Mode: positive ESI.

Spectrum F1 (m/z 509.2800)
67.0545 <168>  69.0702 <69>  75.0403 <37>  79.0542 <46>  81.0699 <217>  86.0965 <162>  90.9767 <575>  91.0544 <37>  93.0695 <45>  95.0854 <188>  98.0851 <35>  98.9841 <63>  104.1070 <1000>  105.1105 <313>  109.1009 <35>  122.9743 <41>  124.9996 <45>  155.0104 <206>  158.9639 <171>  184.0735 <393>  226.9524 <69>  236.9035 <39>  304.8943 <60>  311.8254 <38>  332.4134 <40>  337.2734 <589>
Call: Fragments with one fitting formula: 104.1070 C5H14NO+, 95.0854 C7H11+, 86.0965 C5H12N+, 81.0699 C6H9+, 69.0702 C5H9+, 67.0545 C5H7+. Commonly read as 104.1070 (choline), though other structures fit. Retention time: 6.2 min.

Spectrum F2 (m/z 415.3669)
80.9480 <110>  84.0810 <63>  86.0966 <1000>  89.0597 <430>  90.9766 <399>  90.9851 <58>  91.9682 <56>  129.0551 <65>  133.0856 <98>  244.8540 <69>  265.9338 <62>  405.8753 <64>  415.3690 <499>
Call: Fragments with one fitting formula: 129.0551 C6H9O3+, 89.0597 C4H9O2+, 86.0966 C5H12N+, 84.0810 C5H10N+. Commonly read as 89.0597 (polyethylene glycol unit), 86.0966 (leucine or isoleucine immonium), though other structures fit. Retention time: 6.1 min.

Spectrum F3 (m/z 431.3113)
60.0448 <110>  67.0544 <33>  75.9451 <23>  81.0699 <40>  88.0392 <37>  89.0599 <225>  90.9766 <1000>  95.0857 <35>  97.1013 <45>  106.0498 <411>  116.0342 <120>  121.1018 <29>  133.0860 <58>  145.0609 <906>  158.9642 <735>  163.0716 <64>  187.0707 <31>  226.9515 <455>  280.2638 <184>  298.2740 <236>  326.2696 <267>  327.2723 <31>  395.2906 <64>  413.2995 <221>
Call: Ion C22H43N2O6+, likely [M+H]+ of C22H42N2O6; structure open. Likely class: Carboxylic acids and derivatives. Retention time: 6.3 min.
Peak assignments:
  60.0448 C2H6NO+
  81.0699 C6H9+
  97.1013 C7H13+
  106.0498 C3H8NO3+
  116.0342 C4H6NO3+
  145.0609 C5H9N2O3+
  163.0716 C5H11N2O4+
  280.2638 C18H34NO+
  298.2740 C18H36NO2+
  326.2696 C19H36NO3+
  395.2906 C22H39N2O4+
  413.2995 C22H41N2O5+
Possible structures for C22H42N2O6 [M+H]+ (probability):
  N-3-hydroxy-13-methyl-hexadecanoyl glycyl-serine, CC(C)CCCCCCCCCCCC(O)CC(=O)NCC(=O)NC(CO)C(=O)O: 0.28
  CCCCCCCCCCCCCCC(O)CC(=O)NCC(=O)NC(CO)C(=O)O (in silico): 0.03
  something else: 0.69

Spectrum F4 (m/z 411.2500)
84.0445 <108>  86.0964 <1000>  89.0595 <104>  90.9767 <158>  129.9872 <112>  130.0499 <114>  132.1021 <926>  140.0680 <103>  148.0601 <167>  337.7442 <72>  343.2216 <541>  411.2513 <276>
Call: Fragments with one fitting formula: 132.1021 C6H14NO2+, 130.0499 C5H8NO3+, 89.0595 C4H9O2+, 86.0964 C5H12N+, 84.0445 C4H6NO+. Commonly read as 86.0964 (leucine or isoleucine immonium), though other structures fit. Candidate ion formulas, none certain: C21H35N2O6+ (score 0.10, explains 76%). Retention time: 6.6 min.

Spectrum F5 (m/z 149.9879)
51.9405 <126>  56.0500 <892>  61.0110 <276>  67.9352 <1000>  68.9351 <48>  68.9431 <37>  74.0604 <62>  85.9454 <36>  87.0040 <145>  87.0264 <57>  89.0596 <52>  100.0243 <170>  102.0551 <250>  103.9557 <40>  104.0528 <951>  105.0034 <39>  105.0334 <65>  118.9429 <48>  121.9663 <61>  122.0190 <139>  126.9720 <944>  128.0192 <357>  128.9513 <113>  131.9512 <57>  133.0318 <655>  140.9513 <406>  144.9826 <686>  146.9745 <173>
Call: No confident match or formula. Retention time: 5.8 min.

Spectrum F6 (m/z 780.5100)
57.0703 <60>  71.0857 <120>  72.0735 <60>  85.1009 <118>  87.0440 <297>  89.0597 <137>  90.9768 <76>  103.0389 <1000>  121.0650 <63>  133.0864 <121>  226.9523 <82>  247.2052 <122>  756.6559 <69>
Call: Tentatively CCCCCCCCCc1ccc(OCCOCCOCCOCCOCCOCCOCCOCCOCCOCCOCCOCC(=O)O)cc1 or a related isomer (C39H70O14, [M+NH4]+). Likely class: Phenol ethers. Retention time: 6.7 min.
Peak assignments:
  57.0703 C4H9+
  71.0857 C5H11+
  85.1009 C6H13+
  87.0440 C4H7O2+
  89.0597 C4H9O2+
  103.0389 C4H7O3+
  121.0650 C8H9O+
  133.0864 C6H13O3+
  247.2052 C17H27O+
Possible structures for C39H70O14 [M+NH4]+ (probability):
  CCCCCCCCCc1ccc(OCCOCCOCCOCCOCCOCCOCCOCCOCCOCCOCCOCC(=O)O)cc1: 0.43
  CCC(C)CCC(CC)c1ccc(OCCOCCOCCOCCOCCOCCOCCOCCOCCOCCOCCOCC(=O)O)cc1: 0.06
  something else: 0.51

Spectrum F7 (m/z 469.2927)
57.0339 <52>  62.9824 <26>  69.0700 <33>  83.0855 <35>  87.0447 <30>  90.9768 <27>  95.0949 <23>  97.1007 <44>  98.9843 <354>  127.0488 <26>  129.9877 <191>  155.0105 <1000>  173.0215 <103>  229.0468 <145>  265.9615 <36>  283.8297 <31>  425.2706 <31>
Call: Probably LPG O-16:1, C22H45O8P, as [M+H]+. Retention time: 6.6 min.
Peak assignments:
  57.0339 C3H5O+
  97.1007 C7H13+
  98.9843 H4O4P+
  155.0105 C3H8O5P+
  173.0215 C3H10O6P+
  229.0468 C6H14O7P+

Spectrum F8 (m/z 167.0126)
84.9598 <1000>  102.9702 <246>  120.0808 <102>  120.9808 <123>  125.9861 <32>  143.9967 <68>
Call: Probably not a sample metabolite as such: calcium adduct ion, CaC5H7N2O2+. Retention time: 6.7 min.

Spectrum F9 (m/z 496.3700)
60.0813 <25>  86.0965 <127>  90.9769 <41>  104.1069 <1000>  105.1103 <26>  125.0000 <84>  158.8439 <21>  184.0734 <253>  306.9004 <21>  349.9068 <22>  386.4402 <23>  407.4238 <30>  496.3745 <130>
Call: Fragments with one fitting formula: 104.1069 C5H14NO+, 86.0965 C5H12N+. Commonly read as 104.1069 (choline), though other structures fit. Retention time: 6.7 min.

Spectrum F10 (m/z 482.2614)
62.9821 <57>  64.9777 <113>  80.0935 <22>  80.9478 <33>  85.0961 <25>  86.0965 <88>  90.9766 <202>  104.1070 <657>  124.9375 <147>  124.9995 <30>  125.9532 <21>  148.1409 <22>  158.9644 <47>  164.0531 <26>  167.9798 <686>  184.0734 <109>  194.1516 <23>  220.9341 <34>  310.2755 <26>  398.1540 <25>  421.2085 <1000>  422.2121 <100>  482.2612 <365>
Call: Fragments with one fitting formula: 104.1070 C5H14NO+, 86.0965 C5H12N+. Commonly read as 104.1070 (choline), though other structures fit. Retention time: 6.3 min.

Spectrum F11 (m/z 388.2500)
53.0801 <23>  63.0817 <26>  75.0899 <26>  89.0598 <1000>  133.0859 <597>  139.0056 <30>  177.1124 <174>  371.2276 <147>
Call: Fragments with one fitting formula: 133.0859 C6H13O3+, 89.0598 C4H9O2+. Commonly read as 133.0859 (polyethylene glycol unit), 89.0598 (polyethylene glycol unit), though other structures fit. Candidate ion formulas, none certain: C20H38NO4S+ (score 0.29, explains 73%). Retention time: 5.6 min.

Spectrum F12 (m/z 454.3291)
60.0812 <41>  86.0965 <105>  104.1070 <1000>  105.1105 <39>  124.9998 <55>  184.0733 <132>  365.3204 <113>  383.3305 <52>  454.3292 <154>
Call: Probably LPC O-14:0, C22H48NO6P, as [M+H]+. Retention time: 5.8 min.
Peak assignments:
  60.0812 C3H10N+
  86.0965 C5H12N+
  104.1070 C5H14NO+
  124.9998 C2H6O4P+
  184.0733 C5H15NO4P+
  454.3292 precursor

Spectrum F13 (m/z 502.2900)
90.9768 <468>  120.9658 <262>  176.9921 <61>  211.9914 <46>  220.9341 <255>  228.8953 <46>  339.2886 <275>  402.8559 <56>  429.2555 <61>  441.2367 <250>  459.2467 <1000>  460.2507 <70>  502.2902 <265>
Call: Probably LPE 18:1, C23H46NO7P, as [M+Na]+. Another ion of the same compound would help confirm this. Retention time: 6.3 min.
Peak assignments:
  176.9921 C3H7NaO5P+
  441.2367 C21H39NaO6P+
  459.2467 C21H41NaO7P+
  502.2902 precursor

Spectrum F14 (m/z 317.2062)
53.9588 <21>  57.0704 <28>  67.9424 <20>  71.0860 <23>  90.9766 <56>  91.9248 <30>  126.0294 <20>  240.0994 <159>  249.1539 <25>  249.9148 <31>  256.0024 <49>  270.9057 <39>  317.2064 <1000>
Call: Fragments with one fitting formula: 71.0860 C5H11+, 57.0704 C4H9+. Retention time: 6.1 min.

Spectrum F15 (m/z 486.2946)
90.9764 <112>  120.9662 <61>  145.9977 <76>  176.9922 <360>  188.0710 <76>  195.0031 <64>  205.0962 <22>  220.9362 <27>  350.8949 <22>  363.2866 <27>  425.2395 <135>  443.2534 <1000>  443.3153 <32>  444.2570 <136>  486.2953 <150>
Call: Probably LPE O-18:2, C23H46NO6P, as [M+Na]+. Retention time: 6.5 min.
Peak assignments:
  145.9977 C2H6NNaO3P+
  176.9922 C3H7NaO5P+
  188.0710 C11H10NO2+
  195.0031 C3H9NaO6P+
  443.2534 C21H41NaO6P+
  486.2953 precursor

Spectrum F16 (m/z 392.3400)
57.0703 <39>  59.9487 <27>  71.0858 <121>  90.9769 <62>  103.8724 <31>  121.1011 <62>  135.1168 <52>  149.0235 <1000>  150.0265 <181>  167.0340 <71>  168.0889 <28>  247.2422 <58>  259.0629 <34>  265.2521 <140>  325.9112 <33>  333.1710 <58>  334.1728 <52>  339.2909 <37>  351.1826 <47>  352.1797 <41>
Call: Fragments with one fitting formula: 135.1168 C10H15+, 121.1011 C9H13+, 71.0858 C5H11+. Retention time: 6.5 min.

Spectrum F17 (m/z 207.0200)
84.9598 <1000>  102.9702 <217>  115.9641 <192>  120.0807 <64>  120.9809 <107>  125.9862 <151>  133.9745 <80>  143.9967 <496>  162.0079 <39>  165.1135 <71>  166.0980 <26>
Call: Probably not a sample metabolite as such: calcium adduct ion, CaC8H9NO3+. Retention time: 6.0 min.

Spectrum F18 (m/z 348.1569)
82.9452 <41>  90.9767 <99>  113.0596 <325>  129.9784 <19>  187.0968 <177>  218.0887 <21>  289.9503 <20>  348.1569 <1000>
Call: Tentatively O=C(C=CC=CCCC=Cc1ccc2c(c1)OCO2)N1CCCC1 (C20H23NO3, [M+Na]+). Likely class: Benzodioxoles. Another ion of the same compound would help confirm this. Retention time: 5.9 min.
Peak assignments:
  113.0596 C6H9O2+
  187.0968 C10H14NNaO+•
  348.1569 precursor

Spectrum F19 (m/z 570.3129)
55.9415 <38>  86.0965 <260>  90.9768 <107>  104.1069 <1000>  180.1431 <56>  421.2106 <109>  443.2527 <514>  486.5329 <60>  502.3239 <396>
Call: Fragments with one fitting formula: 104.1069 C5H14NO+, 86.0965 C5H12N+. Commonly read as 104.1069 (choline), 86.0965 (leucine or isoleucine immonium), though other structures fit. Candidate ion formulas, none certain: C25H48NO13+ (score 0.45, explains 76%). Retention time: 6.5 min.

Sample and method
Organism: Homo sapiens
Instrument: Q Exactive
Preparation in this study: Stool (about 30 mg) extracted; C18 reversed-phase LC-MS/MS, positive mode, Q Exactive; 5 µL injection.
Sample: clinical group: inflammatory bowel disease; method: C18 reversed-phase, positive mode, Q Exactive; material: feces
Data set: SEED - Hyperbaric
Repository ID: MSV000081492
